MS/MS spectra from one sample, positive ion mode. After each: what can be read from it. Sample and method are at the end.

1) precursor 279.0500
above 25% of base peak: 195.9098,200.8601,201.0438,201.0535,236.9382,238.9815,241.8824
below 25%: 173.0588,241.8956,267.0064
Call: Reads as inorganic or metal-containing ion. Estimated probability 0.80. tR 6.5 min.

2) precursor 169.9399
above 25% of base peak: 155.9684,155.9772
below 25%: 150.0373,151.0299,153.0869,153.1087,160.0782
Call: Reads as inorganic or metal-containing ion. Estimated probability 0.80. tR 6.5 min.

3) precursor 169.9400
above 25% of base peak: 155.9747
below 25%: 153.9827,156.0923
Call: Reads as inorganic or metal-containing ion. A better scan would help confirm this. Estimated probability 0.78. tR 6.5 min.

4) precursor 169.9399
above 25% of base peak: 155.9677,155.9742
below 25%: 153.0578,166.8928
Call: Reads as inorganic or metal-containing ion. Estimated probability 0.65. tR 6.4 min.

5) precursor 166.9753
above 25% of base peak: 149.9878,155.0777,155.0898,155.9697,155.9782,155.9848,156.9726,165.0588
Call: Reads as inorganic or metal-containing ion. Estimated probability 0.80. tR 6.5 min.

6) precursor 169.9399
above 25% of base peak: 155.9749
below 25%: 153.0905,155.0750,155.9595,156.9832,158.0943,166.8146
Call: Reads as inorganic or metal-containing ion. Estimated probability 0.80. tR 6.6 min.

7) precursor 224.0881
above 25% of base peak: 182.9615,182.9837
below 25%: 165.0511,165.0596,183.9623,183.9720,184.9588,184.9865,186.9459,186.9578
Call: Reads as inorganic or metal-containing ion. Estimated probability 0.80. tR 6.5 min.

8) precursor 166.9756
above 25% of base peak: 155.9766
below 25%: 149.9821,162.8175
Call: Reads as inorganic or metal-containing ion. A better scan would help confirm this. Estimated probability 0.72. tR 6.4 min.

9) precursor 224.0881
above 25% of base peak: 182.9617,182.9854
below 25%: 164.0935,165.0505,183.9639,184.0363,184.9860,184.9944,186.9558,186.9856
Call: Reads as inorganic or metal-containing ion. Estimated probability 0.80. tR 6.5 min.

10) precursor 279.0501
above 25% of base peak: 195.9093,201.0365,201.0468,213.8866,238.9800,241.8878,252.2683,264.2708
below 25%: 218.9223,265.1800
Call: Reads as inorganic or metal-containing ion. A better scan would help confirm this. Estimated probability 0.78. tR 6.5 min.

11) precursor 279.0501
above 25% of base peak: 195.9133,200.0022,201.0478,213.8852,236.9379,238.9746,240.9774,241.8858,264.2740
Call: Reads as inorganic or metal-containing ion. Estimated probability 0.80. tR 6.6 min.

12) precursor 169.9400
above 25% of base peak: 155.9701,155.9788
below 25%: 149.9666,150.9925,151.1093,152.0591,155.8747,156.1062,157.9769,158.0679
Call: Reads as inorganic or metal-containing ion. A better scan would help confirm this. Estimated probability 0.78. tR 6.5 min.

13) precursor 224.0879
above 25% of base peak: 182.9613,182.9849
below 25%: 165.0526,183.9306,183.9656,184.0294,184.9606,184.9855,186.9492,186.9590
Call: Reads as inorganic or metal-containing ion. Estimated probability 0.80. tR 6.4 min.

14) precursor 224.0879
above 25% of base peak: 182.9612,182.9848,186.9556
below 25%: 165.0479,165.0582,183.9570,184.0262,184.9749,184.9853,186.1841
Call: Reads as inorganic or metal-containing ion. Estimated probability 0.80. tR 6.4 min.

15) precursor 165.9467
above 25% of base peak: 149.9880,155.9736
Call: Reads as inorganic or metal-containing ion. Estimated probability 0.80. tR 6.6 min.

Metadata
Species: Zostera marina
Extract: leaf surface, C18 solid-phase adsorption, methanol elution
Material: leaf
Method: UPLC-QTOF DDA MS/MS, 1 uL injection
Title: Zostera 171106 CDWpeak 150-1200mz
Repository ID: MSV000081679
